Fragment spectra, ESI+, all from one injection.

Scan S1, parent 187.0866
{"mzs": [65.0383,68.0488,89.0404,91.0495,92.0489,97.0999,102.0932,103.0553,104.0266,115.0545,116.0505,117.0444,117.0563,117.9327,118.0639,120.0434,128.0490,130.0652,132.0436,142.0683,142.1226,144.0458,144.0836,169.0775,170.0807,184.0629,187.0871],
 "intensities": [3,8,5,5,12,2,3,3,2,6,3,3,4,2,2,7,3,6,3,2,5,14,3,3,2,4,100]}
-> Likely formula C11H10N2O ([M+H]+, ion C11H11N2O+). Retention time: 14.0 min.

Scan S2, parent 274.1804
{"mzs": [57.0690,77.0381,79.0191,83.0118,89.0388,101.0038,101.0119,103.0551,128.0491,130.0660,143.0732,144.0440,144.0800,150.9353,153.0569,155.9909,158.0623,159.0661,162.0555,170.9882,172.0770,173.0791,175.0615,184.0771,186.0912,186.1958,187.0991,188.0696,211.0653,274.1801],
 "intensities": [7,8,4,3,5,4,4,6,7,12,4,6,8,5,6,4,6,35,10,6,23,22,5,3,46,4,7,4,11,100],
 "ann": ["C4H9+","C6H5+","","C4H3O2+","C7H5+","","","C8H7+","C9H6N+","C9H8N+","","C9H6NO+","C10H10N+","","","","","","C9H8NO2+","","","","","","C12H12NO+ (loss of C5H12O)","","C12H13NO+•","","","precursor"]}
-> Likely formula C17H23NO2 ([M+H]+, ion C17H24NO2+). (p = 0.86). Retention time: 14.1 min.
Ranked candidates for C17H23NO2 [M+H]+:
  2-heptyl-1-methoxy-4(1H)-quinolinone, CCCCCCCc1cc(=O)c2ccccc2n1OC (0.19)
  Cn1c(CCCCCCCO)cc(=O)c2ccccc21 (in silico) (0.04)
  2-heptyl-3-(hydroxymethyl)-1H-quinolin-4-one, CCCCCCCc1[nH]c2ccccc2c(=O)c1CO (0.03)
  none of these (0.74)

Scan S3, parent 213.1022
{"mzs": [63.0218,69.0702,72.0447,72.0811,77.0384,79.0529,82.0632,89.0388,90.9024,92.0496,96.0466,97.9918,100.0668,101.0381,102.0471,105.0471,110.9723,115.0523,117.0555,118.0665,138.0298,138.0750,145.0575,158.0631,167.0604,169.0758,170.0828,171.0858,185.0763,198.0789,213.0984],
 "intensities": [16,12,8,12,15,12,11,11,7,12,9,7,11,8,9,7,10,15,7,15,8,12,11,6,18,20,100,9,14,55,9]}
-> Likely formula C13H12N2O ([M+H]+, ion C13H13N2O+). Retention time: 14.2 min.

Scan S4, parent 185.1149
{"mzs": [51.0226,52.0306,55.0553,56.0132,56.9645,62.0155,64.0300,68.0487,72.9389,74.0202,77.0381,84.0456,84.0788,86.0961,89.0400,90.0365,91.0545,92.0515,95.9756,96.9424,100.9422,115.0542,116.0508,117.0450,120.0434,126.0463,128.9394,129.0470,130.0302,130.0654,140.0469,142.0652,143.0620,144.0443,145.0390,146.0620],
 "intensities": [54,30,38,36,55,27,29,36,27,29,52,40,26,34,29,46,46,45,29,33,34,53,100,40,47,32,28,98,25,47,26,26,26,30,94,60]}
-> Not annotated. Retention time: 14.3 min.

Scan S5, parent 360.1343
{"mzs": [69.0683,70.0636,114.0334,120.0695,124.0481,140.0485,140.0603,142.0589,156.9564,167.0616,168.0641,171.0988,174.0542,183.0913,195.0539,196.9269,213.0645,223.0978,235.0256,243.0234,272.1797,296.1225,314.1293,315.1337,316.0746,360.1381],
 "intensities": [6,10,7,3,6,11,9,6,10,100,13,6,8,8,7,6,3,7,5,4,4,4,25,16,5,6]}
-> The ion is C21H18N3O3+. This scan alone may not settle the call. Retention time: 14.4 min.

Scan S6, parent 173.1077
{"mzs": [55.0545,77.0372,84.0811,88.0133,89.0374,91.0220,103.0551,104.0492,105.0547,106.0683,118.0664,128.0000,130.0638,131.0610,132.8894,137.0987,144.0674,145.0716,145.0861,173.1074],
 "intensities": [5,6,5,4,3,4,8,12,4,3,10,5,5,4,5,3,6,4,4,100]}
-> Best ion formula, uncertain: C11H13N2+. Retention time: 14.4 min.

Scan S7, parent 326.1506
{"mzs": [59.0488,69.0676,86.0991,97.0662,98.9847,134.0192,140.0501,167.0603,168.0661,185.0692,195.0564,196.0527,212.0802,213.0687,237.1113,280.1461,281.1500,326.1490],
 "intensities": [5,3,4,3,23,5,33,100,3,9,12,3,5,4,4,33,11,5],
 "ann": ["C3H7O+","","","","","","C10H6N+","C11H7N2+","","","C12H7N2O+","","","","","","","precursor"]}
-> Best ion formula, uncertain: C18H20N3O3+. This scan alone may not settle the call. (p = 0.76). Retention time: 14.4 min.

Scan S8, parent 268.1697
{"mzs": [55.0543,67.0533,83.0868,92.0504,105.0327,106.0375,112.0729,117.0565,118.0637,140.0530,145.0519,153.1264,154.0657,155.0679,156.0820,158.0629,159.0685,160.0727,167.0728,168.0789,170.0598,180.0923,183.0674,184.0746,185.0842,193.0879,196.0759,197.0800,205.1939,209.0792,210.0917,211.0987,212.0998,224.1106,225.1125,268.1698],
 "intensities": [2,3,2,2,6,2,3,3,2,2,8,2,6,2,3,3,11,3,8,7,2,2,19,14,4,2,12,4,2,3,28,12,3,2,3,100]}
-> By mass alone: 154.0657 C11H8N+, 55.0543 C4H7+. Retention time: 14.4 min.

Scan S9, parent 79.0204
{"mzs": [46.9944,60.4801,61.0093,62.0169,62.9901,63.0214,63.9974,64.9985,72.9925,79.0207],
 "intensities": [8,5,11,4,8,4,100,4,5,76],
 "ann": ["CH3S+ (loss of CH4O)","","","","CH3OS+ (loss of CH4)","","","","","precursor"]}
-> The ion is C2H7OS+. (p = 0.91). Retention time: 14.5 min.
Ranked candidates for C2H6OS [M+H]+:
  Dimethyl sulfoxide, C[S+](C)[O-] (0.09)
  2-Mercaptoethanol, OCCS (0.07)
  methylsulfanyloxymethane, COSC (0.04)
  C=S(C)O (0.04)
  1-sulfanylethanol, CC(O)S (0.04)
  none of these (0.72)

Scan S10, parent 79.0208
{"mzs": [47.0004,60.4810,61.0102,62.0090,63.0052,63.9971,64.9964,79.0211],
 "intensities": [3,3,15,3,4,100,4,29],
 "ann": ["","","C2H5S+ (loss of H2O)","","","","","precursor"]}
-> [M+H]+ of C2H6OS, probably Dimethyl sulfoxide, C[S+](C)[O-]. (p = 0.77). Retention time: 14.5 min.
Ranked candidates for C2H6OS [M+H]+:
  Dimethyl sulfoxide, C[S+](C)[O-] (0.77)
  none of these (0.23)

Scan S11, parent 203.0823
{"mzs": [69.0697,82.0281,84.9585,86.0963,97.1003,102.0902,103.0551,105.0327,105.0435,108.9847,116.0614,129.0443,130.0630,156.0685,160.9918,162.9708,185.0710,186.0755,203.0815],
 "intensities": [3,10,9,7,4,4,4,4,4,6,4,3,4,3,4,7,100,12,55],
 "ann": ["","C4H4NO+","","","","","C8H7+","C7H5O+ (loss of C4H6N2O)","","","","","","","","","C11H9N2O+ (loss of H2O)","","precursor"]}
-> [M+H]+ of C11H10N2O2, probably Vasicinone, O=c1c2ccccc2nc2n1CCC2O. This scan alone may not settle the call. (p = 0.81). Retention time: 14.7 min.
Ranked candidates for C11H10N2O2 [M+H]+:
  Vasicinone, O=c1c2ccccc2nc2n1CCC2O (0.81)
  none of these (0.19)

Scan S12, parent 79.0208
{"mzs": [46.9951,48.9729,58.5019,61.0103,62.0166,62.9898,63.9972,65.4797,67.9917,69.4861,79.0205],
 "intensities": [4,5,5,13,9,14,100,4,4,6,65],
 "ann": ["CH3S+ (loss of CH4O)","","","C2H5S+ (loss of H2O)","","CH3OS+ (loss of CH4)","","","","","precursor"]}
-> [M+H]+ of C2H6OS, probably Dimethyl sulfoxide, C[S+](C)[O-]. (p = 0.78). Retention time: 14.7 min.
Ranked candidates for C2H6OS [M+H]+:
  Dimethyl sulfoxide, C[S+](C)[O-] (0.78)
  none of these (0.22)

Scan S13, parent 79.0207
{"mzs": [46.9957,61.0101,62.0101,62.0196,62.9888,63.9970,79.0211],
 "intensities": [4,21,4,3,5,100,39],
 "ann": ["CH3S+ (loss of CH4O)","C2H5S+ (loss of H2O)","","","","","precursor"]}
-> [M+H]+ of C2H6OS, probably Dimethyl sulfoxide, C[S+](C)[O-]. (p = 0.78). Retention time: 14.7 min.
Ranked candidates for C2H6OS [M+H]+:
  Dimethyl sulfoxide, C[S+](C)[O-] (0.78)
  none of these (0.22)

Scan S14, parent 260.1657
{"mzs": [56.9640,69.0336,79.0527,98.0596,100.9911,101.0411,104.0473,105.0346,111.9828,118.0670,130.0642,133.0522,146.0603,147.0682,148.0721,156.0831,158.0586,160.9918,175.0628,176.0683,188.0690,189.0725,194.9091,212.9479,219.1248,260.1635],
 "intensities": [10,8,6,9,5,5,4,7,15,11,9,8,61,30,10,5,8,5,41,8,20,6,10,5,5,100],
 "ann": ["","C4H5O+","","C5H8NO+","","","","","","","","C8H7NO+•","C9H8NO+","C9H9NO+•","","","","","C10H9NO2+•","","","","","","","precursor"]}
-> Tentatively 2-heptyl-3-hydroxy-4(1H)-Quinolone, CCCCCCCc1nc2ccccc2c(O)c1O (C16H21NO2, [M+H]+). This scan alone may not settle the call. (p = 0.59). Retention time: 14.7 min.
Ranked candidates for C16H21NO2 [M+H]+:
  2-heptyl-3-hydroxy-4(1H)-Quinolone, CCCCCCCc1nc2ccccc2c(O)c1O (0.59)
  none of these (0.41)

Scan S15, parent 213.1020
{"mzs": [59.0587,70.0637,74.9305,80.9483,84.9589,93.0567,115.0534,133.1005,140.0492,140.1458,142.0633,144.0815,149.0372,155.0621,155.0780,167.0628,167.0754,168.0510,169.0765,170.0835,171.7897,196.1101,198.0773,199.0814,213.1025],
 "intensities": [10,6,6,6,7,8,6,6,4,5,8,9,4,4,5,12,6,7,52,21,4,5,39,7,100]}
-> Tentatively Harmine, COc1ccc2c(c1)[nH]c1c(C)nccc12 or a related isomer (C13H12N2O, [M+H]+). Retention time: 14.7 min.

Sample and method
Organism or sample type: Pseudomonas aeruginosa
MS platform: timsTOF Pro
Study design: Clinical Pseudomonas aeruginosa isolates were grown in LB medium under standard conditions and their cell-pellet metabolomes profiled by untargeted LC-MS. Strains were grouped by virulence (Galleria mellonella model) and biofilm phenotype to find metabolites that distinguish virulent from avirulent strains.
Material: bacterial cell pellet
Medium: LB medium
Extract: methanol
Method: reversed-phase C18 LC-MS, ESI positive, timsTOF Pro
Strain: isolate ESP067
Time: grown to OD600 about 2
Project: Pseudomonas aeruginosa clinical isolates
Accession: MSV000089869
